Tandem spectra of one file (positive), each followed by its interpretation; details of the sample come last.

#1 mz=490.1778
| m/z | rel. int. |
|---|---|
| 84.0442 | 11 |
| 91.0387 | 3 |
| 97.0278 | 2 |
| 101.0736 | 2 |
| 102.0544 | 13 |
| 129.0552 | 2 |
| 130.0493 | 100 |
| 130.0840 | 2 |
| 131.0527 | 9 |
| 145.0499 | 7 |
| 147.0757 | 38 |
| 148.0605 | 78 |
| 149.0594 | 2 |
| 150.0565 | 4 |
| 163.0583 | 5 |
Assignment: Likely magnesium adduct ion: MgC17H30N4O11+. Confidence 0.56. Retention time: 0.3 min.

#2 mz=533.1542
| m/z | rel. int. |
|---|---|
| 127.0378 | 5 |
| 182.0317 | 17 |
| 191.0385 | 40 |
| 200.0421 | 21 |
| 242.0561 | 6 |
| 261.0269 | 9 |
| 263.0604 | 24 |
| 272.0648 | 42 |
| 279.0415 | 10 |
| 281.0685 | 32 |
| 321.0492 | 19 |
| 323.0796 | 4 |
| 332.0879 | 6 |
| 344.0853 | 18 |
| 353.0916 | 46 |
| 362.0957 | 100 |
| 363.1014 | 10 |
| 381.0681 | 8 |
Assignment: Precursor loses C6H12O6 to 353.0916. Candidate ion formulas, none certain: C20H29N4O11S+ (98% of fragment height). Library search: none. Retention time: 0.4 min.

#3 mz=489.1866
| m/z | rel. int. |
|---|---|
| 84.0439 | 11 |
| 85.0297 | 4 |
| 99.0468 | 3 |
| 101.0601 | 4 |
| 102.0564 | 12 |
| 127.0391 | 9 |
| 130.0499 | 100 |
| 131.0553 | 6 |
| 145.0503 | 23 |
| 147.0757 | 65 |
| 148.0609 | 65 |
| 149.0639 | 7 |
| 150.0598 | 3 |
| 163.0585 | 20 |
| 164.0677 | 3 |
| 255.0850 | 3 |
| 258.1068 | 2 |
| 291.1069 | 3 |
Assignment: Fragments with one fitting formula: 130.0499 C5H8NO3+, 127.0391 C6H7O3+, 84.0439 C4H6NO+. Formula: undetermined. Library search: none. Retention time: 0.4 min.

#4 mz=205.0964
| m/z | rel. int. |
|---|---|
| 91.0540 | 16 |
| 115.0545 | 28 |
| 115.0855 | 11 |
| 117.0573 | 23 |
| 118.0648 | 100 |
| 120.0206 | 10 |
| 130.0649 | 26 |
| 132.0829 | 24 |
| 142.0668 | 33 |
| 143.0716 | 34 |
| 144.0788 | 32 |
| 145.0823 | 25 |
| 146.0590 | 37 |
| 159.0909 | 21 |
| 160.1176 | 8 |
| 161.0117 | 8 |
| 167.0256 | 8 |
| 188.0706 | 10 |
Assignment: C11H13N2O2+; most likely C11H12N2O2 as [M+H]+. No structure assigned. This scan alone may not settle the call. Confidence 0.92. Retention time: 0.9 min.
Peak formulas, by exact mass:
- 188.0706: C11H10NO2+ loss of NH3
- 159.0909: C10H11N2+ loss of CH2O2
- 130.0649: C9H8N+ loss of C2H5NO2
- 120.0206: C7H4O2+•
- 118.0648: C8H8N+ loss of C3H5NO2
- 117.0573: C8H7N+•
- 115.0545: C9H7+ loss of C2H6N2O2
- 91.0540: C7H7+
Possible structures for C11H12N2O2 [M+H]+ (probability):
- 30% Tryptophan, NC(Cc1c[nH]c2ccccc12)C(=O)O
- 70% none of these

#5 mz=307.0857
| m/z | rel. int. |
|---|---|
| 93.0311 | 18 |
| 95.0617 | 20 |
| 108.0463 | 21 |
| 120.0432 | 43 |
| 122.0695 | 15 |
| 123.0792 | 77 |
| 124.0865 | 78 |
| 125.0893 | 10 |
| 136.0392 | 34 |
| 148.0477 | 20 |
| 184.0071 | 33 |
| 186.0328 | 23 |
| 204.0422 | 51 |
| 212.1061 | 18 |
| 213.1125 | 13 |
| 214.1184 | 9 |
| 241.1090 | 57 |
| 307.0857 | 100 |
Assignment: Likely Cc1cc(C)nc(NS(=O)(=O)c2ccc(NC=O)cc2)n1 (C13H14N4O3S, [M+H]+). Likely class: Benzene and substituted derivatives. Confidence 0.70. Retention time: 2.6 min.
Peak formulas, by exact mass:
- 307.0857: C13H15N4O3S+ (precursor)
- 241.1090: C13H13N4O+ loss of H2O2S
- 212.1061: C12H12N4+•
- 186.0328: C6H8N3O2S+ from *S(=O)(=O)Nc1nc(C)cc(C)n1
- 184.0071: C7H6NO3S+ from *S(=O)(=O)c1ccc(NC=O)cc1
- 136.0392: C7H6NO2+
- 124.0865: C6H10N3+ from *Nc1nc(C)cc(C)n1
- 123.0792: C6H9N3+•
- 120.0432: C5H4N4+•
Possible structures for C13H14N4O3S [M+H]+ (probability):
- 70% Cc1cc(C)nc(NS(=O)(=O)c2ccc(NC=O)cc2)n1
- 30% none of these

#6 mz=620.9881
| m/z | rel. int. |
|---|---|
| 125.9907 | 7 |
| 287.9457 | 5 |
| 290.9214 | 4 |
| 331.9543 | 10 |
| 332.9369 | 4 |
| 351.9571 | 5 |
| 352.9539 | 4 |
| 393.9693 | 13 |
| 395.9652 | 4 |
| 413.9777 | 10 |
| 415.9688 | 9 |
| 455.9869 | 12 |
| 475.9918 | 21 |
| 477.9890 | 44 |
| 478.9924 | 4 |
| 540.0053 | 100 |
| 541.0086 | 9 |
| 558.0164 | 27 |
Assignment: Reads as inorganic or metal-containing ion. Confidence 0.80. Retention time: 3.1 min.

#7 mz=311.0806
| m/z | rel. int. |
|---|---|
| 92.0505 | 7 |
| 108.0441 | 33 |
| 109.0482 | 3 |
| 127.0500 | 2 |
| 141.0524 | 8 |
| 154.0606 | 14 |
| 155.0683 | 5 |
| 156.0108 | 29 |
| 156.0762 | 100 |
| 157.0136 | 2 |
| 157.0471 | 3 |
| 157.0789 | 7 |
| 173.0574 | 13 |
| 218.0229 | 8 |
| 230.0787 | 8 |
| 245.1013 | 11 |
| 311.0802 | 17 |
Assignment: Likely Sulfadimethoxine, COc1cc(NS(=O)(=O)c2ccc(N)cc2)nc(OC)n1 (C12H14N4O4S, [M+H]+). Likely class: Benzene and substituted derivatives. Confidence 0.78. Retention time: 3.9 min.
Peak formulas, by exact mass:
- 311.0802: C12H15N4O4S+ (precursor)
- 218.0229: C6H8N3O4S+ from *S(=O)(=O)Nc1cc(OC)nc(OC)n1
- 173.0574: C9H7N3O+•
- 156.0762: C6H10N3O2+ from *Nc1cc(OC)nc(OC)n1
- 156.0108: C6H6NO2S+ from *S(=O)(=O)c1ccc(N)cc1
- 154.0606: C6H8N3O2+ from *Nc1cc(OC)nc(OC)n1
- 108.0441: C6H6NO+
- 92.0505: C6H6N+ from *c1ccc(N)cc1
Possible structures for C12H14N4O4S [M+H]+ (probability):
- 78% Sulfadimethoxine, COc1cc(NS(=O)(=O)c2ccc(N)cc2)nc(OC)n1
- 9% sulphamoprine, COc1cc(OC)nc(NS(=O)(=O)c2ccc(N)cc2)n1
- 5% Sulfadoxine, COc1ncnc(NS(=O)(=O)c2ccc(N)cc2)c1OC
- 8% none of these

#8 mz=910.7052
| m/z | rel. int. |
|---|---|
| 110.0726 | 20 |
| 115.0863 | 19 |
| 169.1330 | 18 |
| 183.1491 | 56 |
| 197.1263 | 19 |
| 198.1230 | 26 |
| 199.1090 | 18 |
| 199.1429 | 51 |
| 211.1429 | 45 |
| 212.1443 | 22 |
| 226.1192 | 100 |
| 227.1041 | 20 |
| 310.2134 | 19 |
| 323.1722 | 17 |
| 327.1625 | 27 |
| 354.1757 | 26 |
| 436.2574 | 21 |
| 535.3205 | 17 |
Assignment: Fragments with one fitting formula: 115.0863 C5H11N2O+. Formula: undetermined. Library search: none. Retention time: 5.0 min.

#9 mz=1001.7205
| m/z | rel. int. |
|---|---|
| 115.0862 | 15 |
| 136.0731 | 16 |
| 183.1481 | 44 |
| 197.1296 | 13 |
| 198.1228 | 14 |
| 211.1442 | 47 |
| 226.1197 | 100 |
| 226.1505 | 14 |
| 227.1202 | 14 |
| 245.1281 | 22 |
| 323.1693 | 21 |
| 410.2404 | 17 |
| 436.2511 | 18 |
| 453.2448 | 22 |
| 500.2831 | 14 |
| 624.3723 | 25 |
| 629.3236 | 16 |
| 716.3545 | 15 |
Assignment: Fragments with one fitting formula: 115.0862 C5H11N2O+. Formula: undetermined. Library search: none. Retention time: 5.0 min.

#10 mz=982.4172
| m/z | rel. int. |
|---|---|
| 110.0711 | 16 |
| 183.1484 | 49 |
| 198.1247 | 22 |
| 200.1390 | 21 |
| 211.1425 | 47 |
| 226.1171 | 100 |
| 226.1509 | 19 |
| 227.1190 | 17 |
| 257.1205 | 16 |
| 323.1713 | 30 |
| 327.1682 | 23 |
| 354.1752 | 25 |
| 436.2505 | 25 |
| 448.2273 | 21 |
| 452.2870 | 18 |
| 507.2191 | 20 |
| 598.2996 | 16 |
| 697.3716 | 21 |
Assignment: Fragments with one fitting formula: 110.0711 C5H8N3+. Often a marker: 110.0711 (histidine immonium); isomers are possible. Formula: undetermined. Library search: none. Retention time: 5.0 min.

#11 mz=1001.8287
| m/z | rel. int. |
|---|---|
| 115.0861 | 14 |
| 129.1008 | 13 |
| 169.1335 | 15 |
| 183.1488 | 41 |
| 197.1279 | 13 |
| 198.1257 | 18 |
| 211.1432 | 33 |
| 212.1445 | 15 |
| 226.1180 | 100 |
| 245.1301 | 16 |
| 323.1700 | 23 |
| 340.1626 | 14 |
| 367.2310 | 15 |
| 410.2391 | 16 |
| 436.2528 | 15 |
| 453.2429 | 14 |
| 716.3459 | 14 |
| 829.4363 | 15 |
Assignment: Fragments with one fitting formula: 169.1335 C9H17N2O+, 115.0861 C5H11N2O+. Formula: undetermined. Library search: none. Retention time: 5.1 min.

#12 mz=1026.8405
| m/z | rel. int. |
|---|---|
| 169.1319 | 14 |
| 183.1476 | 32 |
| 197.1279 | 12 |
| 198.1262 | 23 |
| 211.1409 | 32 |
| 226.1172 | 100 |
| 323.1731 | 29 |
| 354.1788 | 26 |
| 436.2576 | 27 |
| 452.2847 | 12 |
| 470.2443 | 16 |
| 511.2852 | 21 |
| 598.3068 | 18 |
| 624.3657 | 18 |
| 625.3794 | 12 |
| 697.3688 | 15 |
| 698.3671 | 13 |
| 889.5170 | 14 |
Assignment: Formula: undetermined. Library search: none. Retention time: 5.1 min.

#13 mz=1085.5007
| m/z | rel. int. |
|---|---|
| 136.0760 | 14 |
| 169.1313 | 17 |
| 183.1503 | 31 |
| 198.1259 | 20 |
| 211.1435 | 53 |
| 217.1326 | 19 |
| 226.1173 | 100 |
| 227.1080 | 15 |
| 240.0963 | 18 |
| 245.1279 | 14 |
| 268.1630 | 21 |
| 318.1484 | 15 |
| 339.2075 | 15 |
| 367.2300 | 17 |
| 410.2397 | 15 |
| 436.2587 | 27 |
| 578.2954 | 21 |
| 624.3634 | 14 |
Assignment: Fragments with one fitting formula: 136.0760 C8H10NO+. Formula: undetermined. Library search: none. Retention time: 5.1 min.

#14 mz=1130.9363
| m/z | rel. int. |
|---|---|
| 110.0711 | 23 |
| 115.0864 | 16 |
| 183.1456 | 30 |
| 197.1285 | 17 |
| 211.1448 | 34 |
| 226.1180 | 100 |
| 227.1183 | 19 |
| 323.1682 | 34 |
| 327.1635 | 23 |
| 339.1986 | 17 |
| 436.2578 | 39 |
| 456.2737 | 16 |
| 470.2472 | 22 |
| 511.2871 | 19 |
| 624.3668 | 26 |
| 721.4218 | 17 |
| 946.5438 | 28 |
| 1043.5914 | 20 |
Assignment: Fragments with one fitting formula: 115.0864 C5H11N2O+, 110.0711 C5H8N3+. Often a marker: 110.0711 (histidine immonium); isomers are possible. Formula: undetermined. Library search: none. Retention time: 5.1 min.

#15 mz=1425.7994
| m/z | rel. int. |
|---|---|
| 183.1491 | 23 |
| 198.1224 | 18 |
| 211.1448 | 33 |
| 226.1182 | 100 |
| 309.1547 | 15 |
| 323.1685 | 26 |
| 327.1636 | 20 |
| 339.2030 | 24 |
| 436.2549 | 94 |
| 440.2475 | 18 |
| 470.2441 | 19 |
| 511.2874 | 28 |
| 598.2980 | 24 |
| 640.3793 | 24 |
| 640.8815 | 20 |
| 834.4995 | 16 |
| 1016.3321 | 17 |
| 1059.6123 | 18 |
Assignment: Formula: undetermined. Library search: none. Retention time: 5.1 min.

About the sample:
Sample origin: Homo sapiens
Instrument: maXis
Method: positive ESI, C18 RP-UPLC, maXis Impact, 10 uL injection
Extract: methanol-water (4:1)
Clinical group: healthy
Material: breast milk
